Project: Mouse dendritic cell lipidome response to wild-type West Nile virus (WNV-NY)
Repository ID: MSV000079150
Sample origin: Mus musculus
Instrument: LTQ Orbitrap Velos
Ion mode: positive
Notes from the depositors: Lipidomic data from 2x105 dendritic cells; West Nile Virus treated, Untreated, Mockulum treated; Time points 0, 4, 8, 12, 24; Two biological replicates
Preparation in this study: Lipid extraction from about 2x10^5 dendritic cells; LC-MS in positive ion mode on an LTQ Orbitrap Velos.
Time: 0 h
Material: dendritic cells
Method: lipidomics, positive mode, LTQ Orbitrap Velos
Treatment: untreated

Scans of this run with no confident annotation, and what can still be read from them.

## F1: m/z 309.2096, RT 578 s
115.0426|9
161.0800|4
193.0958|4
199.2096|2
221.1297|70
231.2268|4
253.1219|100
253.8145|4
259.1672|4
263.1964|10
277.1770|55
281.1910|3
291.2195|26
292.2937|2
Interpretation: Composition C18H29O4+; not identified further. This scan alone may not settle the call. Some main peaks are unassigned, so the spectrum may be mixed.

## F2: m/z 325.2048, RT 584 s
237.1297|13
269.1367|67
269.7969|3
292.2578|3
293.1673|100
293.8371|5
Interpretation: Tentative composition C18H29O5+. This scan alone may not settle the call. Some main peaks are unassigned, so the spectrum may be mixed.

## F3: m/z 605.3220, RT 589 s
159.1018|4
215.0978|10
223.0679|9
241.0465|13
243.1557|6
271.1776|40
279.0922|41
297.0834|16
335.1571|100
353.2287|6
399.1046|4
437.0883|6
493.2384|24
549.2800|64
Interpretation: Likely Bis (2,4-di-tert-butylphenyl) pentaerythritol diphosphite, CC(C)(C)c1ccc(OP2OCC3(CO2)COP(Oc2ccc(C(C)(C)C)cc2C(C)(C)C)OC3)c(C(C)(C)C)c1 (C33H50O6P2, [M+H]+). This scan alone may not settle the call. Confidence 0.73.
Peak assignments: 215.0978: C7H21O3P2+ | 279.0922: C11H21O4P2+ | 353.2287: C20H34O3P+
Chance of each structure for C33H50O6P2 [M+H]+: Bis (2,4-di-tert-butylphenyl) pentaerythritol diphosphite, CC(C)(C)c1ccc(OP2OCC3(CO2)COP(Oc2ccc(C(C)(C)C)cc2C(C)(C)C)OC3)c(C(C)(C)C)c1, p=0.73 | none of these, p=0.27

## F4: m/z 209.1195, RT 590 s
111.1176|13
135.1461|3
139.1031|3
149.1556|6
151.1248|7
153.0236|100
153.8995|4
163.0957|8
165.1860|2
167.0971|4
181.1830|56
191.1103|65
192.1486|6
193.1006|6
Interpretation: Composition C12H17O3+; not identified further. May be an in-source fragment. Some main peaks are unassigned, so the spectrum may be mixed.

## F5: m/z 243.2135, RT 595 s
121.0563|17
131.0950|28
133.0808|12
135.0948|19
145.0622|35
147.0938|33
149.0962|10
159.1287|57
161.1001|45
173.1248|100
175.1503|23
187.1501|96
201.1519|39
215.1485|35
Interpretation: Precursor loses C4H8 to 187.1501, C5H8 to 175.1503. Formula: undetermined. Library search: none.

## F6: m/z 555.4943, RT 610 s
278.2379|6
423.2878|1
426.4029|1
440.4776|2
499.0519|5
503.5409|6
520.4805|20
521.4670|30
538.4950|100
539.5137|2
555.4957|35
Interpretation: Candidate ion formulas, none certain: C36H63N2O2+, score 0.23. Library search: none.

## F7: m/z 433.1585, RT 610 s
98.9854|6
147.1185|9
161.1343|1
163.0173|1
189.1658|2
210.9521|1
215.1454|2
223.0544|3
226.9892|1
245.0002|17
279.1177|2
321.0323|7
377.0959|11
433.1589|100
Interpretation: Precursor loses C4H8 to 377.0959. Low-mass fragments fit 161.1343 C12H17+, 147.1185 C11H15+. Formula: undetermined. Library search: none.

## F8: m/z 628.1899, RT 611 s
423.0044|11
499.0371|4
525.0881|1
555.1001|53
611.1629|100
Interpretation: Precursor loses NH3 to 611.1629. Candidate ion formulas, none certain: C22H34N3O18+, score 0.27; C25H35NNaO16+, score 0.15; C20H39NO19P+, score 0.10. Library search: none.

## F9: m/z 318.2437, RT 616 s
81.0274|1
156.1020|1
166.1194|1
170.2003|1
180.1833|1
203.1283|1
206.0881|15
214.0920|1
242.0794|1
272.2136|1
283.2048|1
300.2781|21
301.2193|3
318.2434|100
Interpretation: Composition C18H33NNaO2+; not identified further. Another ion of the same compound would help confirm this.

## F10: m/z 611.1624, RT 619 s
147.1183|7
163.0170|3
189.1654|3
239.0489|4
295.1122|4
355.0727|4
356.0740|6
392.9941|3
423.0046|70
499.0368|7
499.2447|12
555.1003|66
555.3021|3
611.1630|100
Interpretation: Precursor loses C4H8 to 555.1003. Low-mass fragments fit 147.1183 C11H15+. Formula: undetermined. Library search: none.

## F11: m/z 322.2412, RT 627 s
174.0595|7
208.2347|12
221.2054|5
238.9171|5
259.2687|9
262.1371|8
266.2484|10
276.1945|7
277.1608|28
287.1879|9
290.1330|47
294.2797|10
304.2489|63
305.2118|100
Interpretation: Tentative composition C19H32NO3+. Some main peaks are unassigned, so the spectrum may be mixed.

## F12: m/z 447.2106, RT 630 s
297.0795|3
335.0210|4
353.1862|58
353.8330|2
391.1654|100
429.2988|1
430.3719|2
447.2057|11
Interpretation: Candidate ion formulas, none certain: C17H35O13+, score 0.14. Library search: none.

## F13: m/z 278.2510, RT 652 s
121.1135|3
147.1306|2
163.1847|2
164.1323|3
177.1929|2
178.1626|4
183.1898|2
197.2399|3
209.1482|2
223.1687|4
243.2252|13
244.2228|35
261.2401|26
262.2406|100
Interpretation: Composition C18H32NO+; not identified further. This scan alone may not settle the call. Some main peaks are unassigned, so the spectrum may be mixed.

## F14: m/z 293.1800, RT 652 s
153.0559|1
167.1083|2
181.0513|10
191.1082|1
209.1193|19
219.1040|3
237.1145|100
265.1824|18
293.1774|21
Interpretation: Tentative composition C17H25O4+. Confidence 0.77.
Peak assignments: 181.0513: C9H9O4+ | 209.1193: C12H17O3+ loss of C5H8O | 237.1145: C13H17O4+ loss of C4H8 | 265.1824: C16H25O3+ loss of CO | 293.1774: C17H25O4+ precursor

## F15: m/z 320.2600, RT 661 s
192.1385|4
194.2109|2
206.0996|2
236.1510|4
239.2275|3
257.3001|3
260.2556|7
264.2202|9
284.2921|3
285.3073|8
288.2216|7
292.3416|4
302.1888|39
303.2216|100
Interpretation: Tentative composition C20H34NO2+.
